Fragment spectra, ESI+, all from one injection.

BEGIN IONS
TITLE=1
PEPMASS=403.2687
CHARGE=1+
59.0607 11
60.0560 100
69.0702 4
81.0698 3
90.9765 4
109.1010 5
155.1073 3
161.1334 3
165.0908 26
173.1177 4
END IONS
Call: By mass alone: 109.1010 C8H13+, 59.0607 C2H7N2+. Tentative formulas, best first: C22H35N4O3+, score 0.28. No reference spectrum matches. Observed at 6.6 min.

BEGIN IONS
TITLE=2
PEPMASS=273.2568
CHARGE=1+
81.0699 28 C6H9+
90.0548 51
95.0855 46 C7H11+
107.0856 29 C8H11+
109.1012 36 C8H13+
123.1166 47 C9H15+
149.1323 43 C11H17+
163.1482 36 C12H19+
203.1796 30 C15H23+ (C5H10 lost)
273.2568 100 precursor
END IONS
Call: Ion formula C20H33+; adduct and structure open. Confidence 1.00. Observed at 6.8 min.

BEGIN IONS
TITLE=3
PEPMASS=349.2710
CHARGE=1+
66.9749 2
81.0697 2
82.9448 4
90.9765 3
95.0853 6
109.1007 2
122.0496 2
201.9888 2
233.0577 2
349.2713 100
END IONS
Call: By mass alone: 109.1007 C8H13+, 95.0853 C7H11+, 81.0697 C6H9+. No formula scored well. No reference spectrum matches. Observed at 6.8 min.

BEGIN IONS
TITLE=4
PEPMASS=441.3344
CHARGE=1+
60.0560 12
109.1013 3
137.0957 5 C9H13O+
140.0681 20
149.0960 3
149.1323 3
165.0910 100 C10H13O2+
166.0937 5
289.2518 3
301.1084 3
END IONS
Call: Tentative composition C29H45O3+. Confidence 0.60. Observed at 6.9 min.
Structure candidates for C29H44O3 [M+H]+, most likely first: 13'-hydroxy-alpha-tocotrienol, CC(=CCCC(C)=CCCC(C)=CCCC1(C)CCc2c(C)c(O)c(C)c(C)c2O1)CO, p=42% | other, p=58%

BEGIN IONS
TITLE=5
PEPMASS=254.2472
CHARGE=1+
57.0703 45 C4H9+
69.0701 58 C5H9+
81.0701 58 C6H9+
83.0855 78 C6H11+
95.0855 42 C7H11+
97.1012 59 C7H13+
121.1012 38 C9H13+
219.2102 52 C16H27+ (H2O + NH3 lost)
237.2209 34 C16H29O+ (NH3 lost)
254.2474 100 precursor
END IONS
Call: Ion C16H32NO+, likely [M+H]+ of C16H31NO; structure open. Confidence 0.75. Observed at 7.0 min.

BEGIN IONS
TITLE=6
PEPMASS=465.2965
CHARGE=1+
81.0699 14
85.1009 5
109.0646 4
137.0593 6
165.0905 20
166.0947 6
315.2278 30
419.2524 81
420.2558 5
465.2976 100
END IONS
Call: By mass alone: 85.1009 C6H13+, 81.0699 C6H9+. Tentative formulas, best first: C25H41N2O6+, score 0.12. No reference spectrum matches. Observed at 7.1 min.

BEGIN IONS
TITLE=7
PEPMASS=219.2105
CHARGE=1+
81.0701 24 C6H9+
82.9449 100
90.9766 31
93.0698 23 C7H9+
95.0857 24 C7H11+
107.0853 24 C8H11+
121.1011 43 C9H13+ (C7H14 lost)
135.1167 53 C10H15+ (C6H12 lost)
149.1328 31 C11H17+ (C5H10 lost)
219.2104 82 precursor
END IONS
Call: Ion formula C16H27+; adduct and structure open. Confidence 1.00. Observed at 7.1 min.
Structure candidates for C16H28O [M+H-H2O]+, most likely first: 1-(2-ethylcyclopropyl)undeca-2,4-dien-6-ol, CCCCCC(O)C=CC=CCC1CC1CC, p=8% | CCC=CCC=CC=CC(O)CCCCCC (in silico), p=4% | other, p=88%

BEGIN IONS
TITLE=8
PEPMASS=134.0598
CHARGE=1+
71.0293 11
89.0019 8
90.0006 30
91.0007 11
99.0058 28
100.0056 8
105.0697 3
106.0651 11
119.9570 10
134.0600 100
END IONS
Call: Tentative composition C8H8NO+. This spectrum alone may not be enough to confirm it. Observed at 7.3 min.

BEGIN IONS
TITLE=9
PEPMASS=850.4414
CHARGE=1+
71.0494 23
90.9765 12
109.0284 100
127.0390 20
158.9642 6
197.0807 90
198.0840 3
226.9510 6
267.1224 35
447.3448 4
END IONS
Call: By mass alone: 127.0390 C6H7O3+, 109.0284 C6H5O2+, 71.0494 C4H7O+. No formula scored well. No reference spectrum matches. Observed at 7.8 min.

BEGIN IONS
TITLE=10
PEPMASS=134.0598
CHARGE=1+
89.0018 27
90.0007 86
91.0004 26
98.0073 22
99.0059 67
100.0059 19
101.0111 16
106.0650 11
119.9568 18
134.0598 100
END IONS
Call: Tentative composition C8H8NO+. This spectrum alone may not be enough to confirm it. Observed at 8.1 min.

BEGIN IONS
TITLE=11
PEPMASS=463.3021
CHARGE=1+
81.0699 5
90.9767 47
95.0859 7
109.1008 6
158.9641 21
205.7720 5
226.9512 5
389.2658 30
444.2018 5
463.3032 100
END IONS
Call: By mass alone: 109.1008 C8H13+, 95.0859 C7H11+, 81.0699 C6H9+. No formula scored well. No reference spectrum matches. Observed at 8.2 min.

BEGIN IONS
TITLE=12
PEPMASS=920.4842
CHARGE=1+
52.0053 2
71.0494 17 C4H7O+
90.9766 4
109.0283 17 C6H5O2+
127.0388 16 C6H7O3+
197.0805 100 C10H13O4+
198.0847 3
267.1223 44 C14H19O5+
447.6679 3
604.9963 3
END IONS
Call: Tentatively CC(C)C(=O)OCC1OC(OC2C(COC(=O)C(C)C)OC(OC(=O)C(C)C)C(OC(=O)C(C)C)C2OC(=O)C(C)C)C(OC(=O)C(C)C)C(OC(=O)C(C)C)C1OC(=O)C(C)C or a related isomer (C44H70O19, [M+NH4]+). Confidence 0.51. Observed at 8.7 min.
Structure candidates for C44H70O19 [M+NH4]+, most likely first: CC(C)C(=O)OCC1OC(OC2(COC(=O)C(C)C)OC(COC(=O)C(C)C)C(OC(=O)C(C)C)C2OC(=O)C(C)C)C(OC(=O)C(C)C)C(OC(=O)C(C)C)C1OC(=O)C(C)C, p=24% | CC(C)C(=O)OCC1OC(OC2OC(COC(=O)C(C)C)C(OC(=O)C(C)C)C(OC(=O)C(C)C)C2OC(=O)C(C)C)C(OC(=O)C(C)C)C(OC(=O)C(C)C)C1OC(=O)C(C)C, p=11% | CC(C)C(=O)OCC1OC(OC2C(COC(=O)C(C)C)OC(OC(=O)C(C)C)C(OC(=O)C(C)C)C2OC(=O)C(C)C)C(OC(=O)C(C)C)C(OC(=O)C(C)C)C1OC(=O)C(C)C, p=10% | CCCC(=O)OCC1OC(OC2C(COC(=O)CCC)OC(OC(=O)CCC)C(OC(=O)CCC)C2OC(=O)CCC)C(OC(=O)CCC)C(OC(=O)CCC)C1OC(=O)CCC, p=6% | CCCC(=O)OCC1OC(OC2(COC(=O)CCC)OC(COC(=O)CCC)C(OC(=O)CCC)C2OC(=O)CCC)C(OC(=O)CCC)C(OC(=O)CCC)C1OC(=O)CCC, p=6% | other, p=43%

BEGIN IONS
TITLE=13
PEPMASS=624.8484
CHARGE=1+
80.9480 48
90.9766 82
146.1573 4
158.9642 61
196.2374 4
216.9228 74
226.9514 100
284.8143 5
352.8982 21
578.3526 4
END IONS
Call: Likely inorganic or metal-containing ion. Confidence 0.80. Observed at 9.1 min.

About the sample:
Organism or sample type: Homo sapiens
Acquired on: Q Exactive
Treatment: stored dry (no buffer)
Material: stool
Method: C18 RP UHPLC positive, Q Exactive
Study: Neurogerm Core buffer-stored samples.
